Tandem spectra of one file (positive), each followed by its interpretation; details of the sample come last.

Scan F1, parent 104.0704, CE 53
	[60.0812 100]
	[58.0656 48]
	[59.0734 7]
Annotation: C4H10NO2+; most likely C4H9NO2 as [M+H]+. No structure assigned. Estimated probability 0.74. The spectrum may be mixed. It comes off at 1659 s.
Peak formulas, by exact mass: m/z 60.0812 C3H10N+ loss of CO2; m/z 58.0656 C3H8N+ loss of CH2O2

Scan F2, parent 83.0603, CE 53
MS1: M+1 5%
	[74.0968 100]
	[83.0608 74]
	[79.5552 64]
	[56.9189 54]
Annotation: The ion is C4H7N2+. A better scan would help confirm this. Much of the strong signal is not assigned to this ion. It comes off at 1659 s.

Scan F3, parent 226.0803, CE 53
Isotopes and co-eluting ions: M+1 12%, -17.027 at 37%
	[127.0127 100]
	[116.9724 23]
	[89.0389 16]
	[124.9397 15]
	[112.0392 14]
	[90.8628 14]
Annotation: The ion is C12H15ClNO+. What was isolated is the M+2 isotope of that ion. It comes off at 1656 s.

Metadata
Sample origin: Rattus norvegicus
Instrument: Thermo Q Exactive Orbitrap
Study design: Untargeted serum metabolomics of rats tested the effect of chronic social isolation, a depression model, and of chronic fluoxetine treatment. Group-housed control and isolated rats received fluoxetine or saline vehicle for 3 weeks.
Dose: 15 mg/kg/day
Material: serum
Treatment: fluoxetine
Health: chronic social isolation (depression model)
Time: 3 weeks treatment
Dataset: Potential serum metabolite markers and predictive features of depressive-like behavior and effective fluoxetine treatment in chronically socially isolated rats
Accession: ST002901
